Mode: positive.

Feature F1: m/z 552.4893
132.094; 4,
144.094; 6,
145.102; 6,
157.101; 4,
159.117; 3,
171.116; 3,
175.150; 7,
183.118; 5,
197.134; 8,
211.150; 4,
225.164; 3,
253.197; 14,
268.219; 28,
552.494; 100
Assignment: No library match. No confident formula. By mass alone: 171.116 C13H15+, 159.117 C12H15+, 157.101 C12H13+, 145.102 C11H13+. Retention time: 568 s.

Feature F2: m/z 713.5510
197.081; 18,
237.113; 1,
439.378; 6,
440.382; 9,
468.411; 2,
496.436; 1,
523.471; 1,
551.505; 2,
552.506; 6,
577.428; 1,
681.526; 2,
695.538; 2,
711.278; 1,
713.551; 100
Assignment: Tentative composition C48H73O4+. Estimated probability 0.59. Retention time: 568 s.
Fragment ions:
  713.551 C48H73O4+ (precursor)
  695.538 C48H71O3+ (loss of H2O)
  681.526 C47H69O3+ (loss of CH4O)
  577.428 C38H57O4+ (loss of C10H16)
  523.471 C33H63O4+ (loss of C15H10)
  439.378 C27H51O4+
  237.113 C13H17O4+
  197.081 C10H13O4+

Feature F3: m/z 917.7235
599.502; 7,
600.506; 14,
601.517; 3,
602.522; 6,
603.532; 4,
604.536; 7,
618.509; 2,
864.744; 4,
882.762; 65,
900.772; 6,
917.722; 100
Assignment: Composition C57H98NaO7+; not identified further. This ion alone may not settle the call. Retention time: 556 s.

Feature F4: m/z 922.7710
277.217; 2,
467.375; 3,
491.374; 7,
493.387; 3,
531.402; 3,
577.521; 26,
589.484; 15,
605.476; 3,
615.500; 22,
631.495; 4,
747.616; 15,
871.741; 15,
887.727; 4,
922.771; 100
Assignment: Tentative composition C55H104NO9+. Retention time: 523 s.
Fragment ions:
  922.771 C55H104NO9+ (precursor)
  747.616 C46H83O7+ (loss of C9H21NO2)
  605.476 C37H65O6+
  589.484 C37H65O5+
  577.521 C37H69O4+
  493.387 C30H53O5+
  491.374 C30H51O5+
  467.375 C28H51O5+
  277.217 C18H29O2+

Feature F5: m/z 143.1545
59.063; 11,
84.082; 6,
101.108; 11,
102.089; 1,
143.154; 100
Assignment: Likely formula C8H18N2 ([M+H]+, ion C8H19N2+). Retention time: 522 s.

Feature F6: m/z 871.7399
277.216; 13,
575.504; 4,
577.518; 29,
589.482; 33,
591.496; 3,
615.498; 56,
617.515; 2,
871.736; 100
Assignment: Tentative composition C55H99O7+. Retention time: 566 s.
Fragment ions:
  871.736 C55H99O7+ (precursor)
  615.498 C39H67O5+
  591.496 C37H67O5+
  589.482 C37H65O5+
  577.518 C37H69O4+
  575.504 C37H67O4+
  277.216 C18H29O2+

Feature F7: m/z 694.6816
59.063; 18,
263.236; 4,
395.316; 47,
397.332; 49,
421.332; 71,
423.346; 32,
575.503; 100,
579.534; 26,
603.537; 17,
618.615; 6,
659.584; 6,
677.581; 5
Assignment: Likely inorganic or metal-containing ion. This scan alone may not settle the call. Estimated probability 0.78. Retention time: 520 s.

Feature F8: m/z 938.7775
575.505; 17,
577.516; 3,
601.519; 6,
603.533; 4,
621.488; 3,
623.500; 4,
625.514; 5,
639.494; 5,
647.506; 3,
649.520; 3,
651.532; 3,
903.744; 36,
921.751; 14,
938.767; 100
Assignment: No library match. No confident formula. Neutral losses: NH3 to 921.751, H2O + NH3 to 903.744. Retention time: 544 s.

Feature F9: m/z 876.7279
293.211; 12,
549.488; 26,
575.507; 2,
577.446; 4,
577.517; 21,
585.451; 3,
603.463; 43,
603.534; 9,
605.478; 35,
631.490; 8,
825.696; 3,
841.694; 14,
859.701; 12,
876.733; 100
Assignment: Tentative composition C53H98NO8+. Retention time: 518 s.
Fragment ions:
  876.733 C53H98NO8+ (precursor)
  859.701 C53H95O8+ (loss of NH3)
  841.694 C53H93O7+ (loss of H2O + NH3)
  631.490 C39H67O6+
  605.478 C37H65O6+
  603.534 C39H71O4+
  603.463 C37H63O6+
  577.517 C37H69O4+
  577.446 C35H61O6+
  575.507 C37H67O4+
  549.488 C35H65O4+
  293.211 C18H29O3+

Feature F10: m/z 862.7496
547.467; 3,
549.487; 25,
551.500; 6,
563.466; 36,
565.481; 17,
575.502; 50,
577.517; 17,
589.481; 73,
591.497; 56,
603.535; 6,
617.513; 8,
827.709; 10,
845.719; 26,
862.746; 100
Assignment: Likely formula C53H96O7 ([M+NH4]+, ion C53H100NO7+). Likely class: Glycerolipids. Estimated probability 0.99. Retention time: 550 s.
Fragment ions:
  862.746 C53H100NO7+ (precursor)
  845.719 C53H97O7+ (loss of NH3)
  827.709 C53H95O6+ (loss of H2O + NH3)
  617.513 C39H69O5+
  603.535 C39H71O4+
  591.497 C37H67O5+
  589.481 C37H65O5+
  577.517 C37H69O4+
  575.502 C37H67O4+
  565.481 C35H65O5+
  563.466 C35H63O5+
  549.487 C35H65O4+

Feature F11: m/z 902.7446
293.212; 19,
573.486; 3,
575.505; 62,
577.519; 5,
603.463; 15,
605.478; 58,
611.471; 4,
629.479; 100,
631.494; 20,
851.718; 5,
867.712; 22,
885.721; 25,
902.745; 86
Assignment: Tentative composition C55H100NO8+. Retention time: 523 s.
Fragment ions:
  902.745 C55H100NO8+ (precursor)
  885.721 C55H97O8+ (loss of NH3)
  867.712 C55H95O7+ (loss of H2O + NH3)
  631.494 C39H67O6+
  629.479 C39H65O6+
  605.478 C37H65O6+
  603.463 C37H63O6+
  577.519 C37H69O4+
  575.505 C37H67O4+
  293.212 C18H29O3+

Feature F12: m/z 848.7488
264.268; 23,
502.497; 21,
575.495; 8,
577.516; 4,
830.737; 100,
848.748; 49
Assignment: Tentative composition C56H98NO4+. Estimated probability 0.65. Retention time: 558 s.
Chance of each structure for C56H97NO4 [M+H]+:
  0.15 CCC=CCC=CCC=CCC=CCC=CCC=CCCC(=O)OCC(NC(=O)CCCCCCCCCCCCCCC)C(O)C=CCCCCCCCCCCCCC (in silico)
  0.85 other
Fragment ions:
  848.748 C56H98NO4+ (precursor)
  830.737 C56H96NO3+ (loss of H2O)
  502.497 C34H64NO+
  264.268 C18H34N+

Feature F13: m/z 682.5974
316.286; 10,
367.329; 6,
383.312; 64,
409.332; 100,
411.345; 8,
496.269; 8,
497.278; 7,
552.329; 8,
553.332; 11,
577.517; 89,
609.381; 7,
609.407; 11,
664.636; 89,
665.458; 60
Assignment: Composition C41H80NO6+; not identified further. This scan alone may not settle the call. Retention time: 533 s.

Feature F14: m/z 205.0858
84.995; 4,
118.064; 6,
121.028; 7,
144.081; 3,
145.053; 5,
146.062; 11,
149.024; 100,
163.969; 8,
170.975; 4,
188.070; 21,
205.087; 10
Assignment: [M+H-H2O]+ of C12H14O4; a weak lead is Monobutyl phthalate, CCCCOC(=O)c1ccccc1C(=O)O or something close to it. Likely class: Benzene and substituted derivatives. Estimated probability 0.62. Retention time: 519 s.
Chance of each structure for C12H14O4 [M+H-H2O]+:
  0.35 Monobutyl phthalate, CCCCOC(=O)c1ccccc1C(=O)O
  0.65 other
Fragment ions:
  205.087 C12H13O3+ (precursor)
  149.024 C8H5O3+ (loss of C4H8)
  121.028 C7H5O2+ (loss of C5H8O)

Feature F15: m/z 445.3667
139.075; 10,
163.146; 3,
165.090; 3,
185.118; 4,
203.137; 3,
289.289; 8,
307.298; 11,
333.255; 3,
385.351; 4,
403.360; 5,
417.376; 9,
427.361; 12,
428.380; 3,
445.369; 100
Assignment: Likely siloxane background ion. This scan alone may not settle the call. Estimated probability 0.91. Retention time: 524 s.

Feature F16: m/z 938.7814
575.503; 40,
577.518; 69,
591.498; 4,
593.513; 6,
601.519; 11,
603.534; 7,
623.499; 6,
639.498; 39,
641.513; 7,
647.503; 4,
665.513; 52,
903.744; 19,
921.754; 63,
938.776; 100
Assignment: Tentative composition C59H104NO7+. Retention time: 569 s.
Fragment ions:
  938.776 C59H104NO7+ (precursor)
  921.754 C59H101O7+ (loss of NH3)
  903.744 C59H99O6+ (loss of H2O + NH3)
  665.513 C43H69O5+
  641.513 C41H69O5+
  639.498 C41H67O5+
  603.534 C39H71O4+
  601.519 C39H69O4+
  593.513 C37H69O5+
  591.498 C37H67O5+
  577.518 C37H69O4+
  575.503 C37H67O4+

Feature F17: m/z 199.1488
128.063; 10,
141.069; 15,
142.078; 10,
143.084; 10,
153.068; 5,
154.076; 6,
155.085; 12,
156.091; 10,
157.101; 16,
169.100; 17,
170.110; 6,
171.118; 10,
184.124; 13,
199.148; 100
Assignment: Composition C15H19+; not identified further. This scan alone may not settle the call. Retention time: 542 s.

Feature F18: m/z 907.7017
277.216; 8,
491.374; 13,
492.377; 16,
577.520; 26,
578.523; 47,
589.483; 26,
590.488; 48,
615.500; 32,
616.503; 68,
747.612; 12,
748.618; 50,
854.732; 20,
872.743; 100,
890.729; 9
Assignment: Composition C55H96NaO8+; not identified further. Likely class: Glycerolipids. This ion alone may not settle the call. Estimated probability 0.97. Retention time: 523 s.
Fragment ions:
  615.500 C39H67O5+
  491.374 C30H51O5+
  277.216 C18H29O2+

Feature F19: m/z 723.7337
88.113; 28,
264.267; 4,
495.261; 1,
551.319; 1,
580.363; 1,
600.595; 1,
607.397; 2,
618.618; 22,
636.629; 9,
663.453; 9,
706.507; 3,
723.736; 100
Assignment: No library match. Candidate ion formulas, none certain: C46H95N2O3+ (score 0.24, explains 42%). By mass alone: 88.113 C5H14N+. Retention time: 520 s.

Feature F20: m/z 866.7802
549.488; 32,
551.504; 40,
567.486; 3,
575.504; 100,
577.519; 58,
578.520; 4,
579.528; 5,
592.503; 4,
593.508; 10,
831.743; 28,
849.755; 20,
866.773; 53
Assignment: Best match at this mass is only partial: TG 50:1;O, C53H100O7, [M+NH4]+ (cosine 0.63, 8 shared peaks). No confident formula. Neutral losses: NH3 to 849.755, H2O + NH3 to 831.743. Retention time: 558 s.

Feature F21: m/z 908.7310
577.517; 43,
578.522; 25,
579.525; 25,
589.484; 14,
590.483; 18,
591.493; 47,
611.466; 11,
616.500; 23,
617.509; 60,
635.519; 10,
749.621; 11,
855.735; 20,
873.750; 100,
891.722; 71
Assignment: Tentative composition C55H99NNaO7+. This ion alone may not settle the call. Estimated probability 0.88. Retention time: 528 s.
Fragment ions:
  855.735 C54H97NO6+•
  749.621 C45H83NO7+•
  635.519 C37H72NaO6+
  617.509 C37H70NaO5+
  591.493 C35H68NaO5+

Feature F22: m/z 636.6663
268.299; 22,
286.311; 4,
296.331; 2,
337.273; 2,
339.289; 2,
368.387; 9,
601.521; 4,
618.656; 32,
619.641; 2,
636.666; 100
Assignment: [M+H]+ of C42H85NO2; a weak lead is N-[(2S,3R)-3-hydroxyoctadecan-2-yl]tetracosanamide, CCCCCCCCCCCCCCCCCCCCCCCC(=O)NC(C)C(O)CCCCCCCCCCCCCCC or something close to it. Estimated probability 0.53. Retention time: 557 s.
Chance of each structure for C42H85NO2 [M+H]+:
  0.53 N-[(2S,3R)-3-hydroxyoctadecan-2-yl]tetracosanamide, CCCCCCCCCCCCCCCCCCCCCCCC(=O)NC(C)C(O)CCCCCCCCCCCCCCC
  0.05 N-(1-hydroxyoctadecan-2-yl)tetracosanamide, CCCCCCCCCCCCCCCCCCCCCCCC(=O)NC(CO)CCCCCCCCCCCCCCCC
  0.42 other
Fragment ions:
  636.666 C42H86NO2+ (precursor)
  619.641 C42H83O2+ (loss of NH3)
  618.656 C42H84NO+ (loss of H2O)
  368.387 C24H50NO+
  296.331 C20H42N+
  286.311 C18H40NO+
  268.299 C18H38N+

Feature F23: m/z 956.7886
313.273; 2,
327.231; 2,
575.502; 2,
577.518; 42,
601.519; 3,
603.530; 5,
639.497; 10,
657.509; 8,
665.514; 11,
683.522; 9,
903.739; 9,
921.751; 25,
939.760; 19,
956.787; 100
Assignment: Tentative composition C59H106NO8+. Retention time: 534 s.
Fragment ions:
  956.787 C59H106NO8+ (precursor)
  939.760 C59H103O8+ (loss of NH3)
  921.751 C59H101O7+ (loss of H2O + NH3)
  903.739 C59H99O6+ (loss of 2 H2O + NH3)
  683.522 C43H71O6+
  657.509 C41H69O6+
  639.497 C41H67O5+
  601.519 C39H69O4+
  577.518 C37H69O4+
  575.502 C37H67O4+
  327.231 C22H31O2+
  313.273 C19H37O3+

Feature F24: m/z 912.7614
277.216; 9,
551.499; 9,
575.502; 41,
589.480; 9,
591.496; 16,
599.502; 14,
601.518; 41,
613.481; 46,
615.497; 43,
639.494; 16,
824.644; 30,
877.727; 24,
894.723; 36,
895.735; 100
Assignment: Tentative composition C57H102NO7+. Retention time: 551 s.
Fragment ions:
  895.735 C57H99O7+ (loss of NH3)
  877.727 C57H97O6+ (loss of H2O + NH3)
  639.494 C41H67O5+
  615.497 C39H67O5+
  613.481 C39H65O5+
  601.518 C39H69O4+
  599.502 C39H67O4+
  591.496 C37H67O5+
  589.480 C37H65O5+
  575.502 C37H67O4+
  277.216 C18H29O2+

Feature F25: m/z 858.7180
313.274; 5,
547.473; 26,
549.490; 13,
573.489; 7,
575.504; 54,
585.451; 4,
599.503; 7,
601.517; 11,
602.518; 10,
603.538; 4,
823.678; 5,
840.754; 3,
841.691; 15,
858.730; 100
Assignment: Tentative composition C53H96NO7+. Likely class: Glycerolipids. Estimated probability 0.70. Retention time: 566 s.
Fragment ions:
  841.691 C53H93O7+ (loss of NH3)
  823.678 C53H91O6+ (loss of H2O + NH3)
  603.538 C39H71O4+
  601.517 C39H69O4+
  599.503 C39H67O4+
  585.451 C37H61O5+
  575.504 C37H67O4+
  573.489 C37H65O4+
  547.473 C35H63O4+
  313.274 C19H37O3+

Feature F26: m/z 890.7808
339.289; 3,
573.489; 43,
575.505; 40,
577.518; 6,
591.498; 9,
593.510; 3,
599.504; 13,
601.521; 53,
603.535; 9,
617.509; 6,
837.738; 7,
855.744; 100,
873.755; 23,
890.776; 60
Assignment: Tentative composition C55H104NO7+. Retention time: 543 s.
Fragment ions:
  890.776 C55H104NO7+ (precursor)
  873.755 C55H101O7+ (loss of NH3)
  855.744 C55H99O6+ (loss of H2O + NH3)
  837.738 C55H97O5+ (loss of 2 H2O + NH3)
  603.535 C39H71O4+
  601.521 C39H69O4+
  591.498 C37H67O5+
  577.518 C37H69O4+
  575.505 C37H67O4+
  573.489 C37H65O4+

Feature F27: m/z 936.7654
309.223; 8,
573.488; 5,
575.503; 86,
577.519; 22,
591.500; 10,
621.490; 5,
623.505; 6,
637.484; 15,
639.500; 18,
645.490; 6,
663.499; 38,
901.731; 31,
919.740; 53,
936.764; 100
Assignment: Tentative composition C59H102NO7+. Retention time: 559 s.
Fragment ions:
  936.764 C59H102NO7+ (precursor)
  919.740 C59H99O7+ (loss of NH3)
  901.731 C59H97O6+ (loss of H2O + NH3)
  663.499 C43H67O5+
  639.500 C41H67O5+
  637.484 C41H65O5+
  623.505 C41H67O4+
  621.490 C41H65O4+
  591.500 C37H67O5+
  577.519 C37H69O4+
  575.503 C37H67O4+
  573.488 C37H65O4+
  309.223 C22H29O+

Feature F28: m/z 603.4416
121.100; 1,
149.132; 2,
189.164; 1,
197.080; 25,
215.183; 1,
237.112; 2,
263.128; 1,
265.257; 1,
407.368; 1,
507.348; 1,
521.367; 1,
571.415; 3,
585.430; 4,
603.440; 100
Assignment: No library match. Candidate ion formulas, none certain: C37H63O4S+ (score 0.27, explains 85%). Neutral losses: H2O to 585.430, CH4O to 571.415. By mass alone: 149.132 C11H17+. Retention time: 565 s.

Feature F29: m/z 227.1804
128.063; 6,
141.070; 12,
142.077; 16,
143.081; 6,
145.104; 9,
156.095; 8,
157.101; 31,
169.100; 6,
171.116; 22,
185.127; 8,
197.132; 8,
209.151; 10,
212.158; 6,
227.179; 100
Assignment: Composition C17H23+; not identified further. This scan alone may not settle the call. Estimated probability 0.96. Retention time: 542 s.
Chance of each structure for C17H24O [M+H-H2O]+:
  0.13 1,1,4a,6-tetramethyl-3,4,9,9a-tetrahydro-2H-fluoren-9-ol, Cc1ccc2c(c1)C1(C)CCCC(C)(C)C1C2O
  0.12 CC1(C)CCC(C)(C)c2cc3c(cc21)CCC3O
  0.04 CC(=O)c1cc2c(cc1C)C(C)(C)CCC2(C)C
  0.04 2,5,5,7,7-pentamethyl-1,2,3,6-tetrahydro-s-indacen-1-ol, CC1Cc2cc3c(cc2C1O)C(C)(C)CC3(C)C
  0.67 other
Fragment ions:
  227.179 C17H23+ (precursor)
  197.132 C15H17+ (loss of C2H6)
  171.116 C13H15+ (loss of C4H8)
  169.100 C13H13+ (loss of C4H10)
  157.101 C12H13+ (loss of C5H10)
  142.077 C11H10+•
  141.070 C11H9+ (loss of C6H14)

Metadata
Species: Mus musculus
Study design: Untargeted lipidomics compares hepatic lipid profiles of wild type and knockout mice fed a high fat diet for 10 weeks. Each sample pooled liver tissue from three mice of the same group.
Sample: medium: high fat diet for 10 weeks; material: liver; method: QTOF positive mode; genotype: wild type
Data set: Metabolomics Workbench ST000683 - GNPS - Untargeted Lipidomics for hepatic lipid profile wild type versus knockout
Keywords: Metabolomics Workbench, ST000683, MS analysis
Accession: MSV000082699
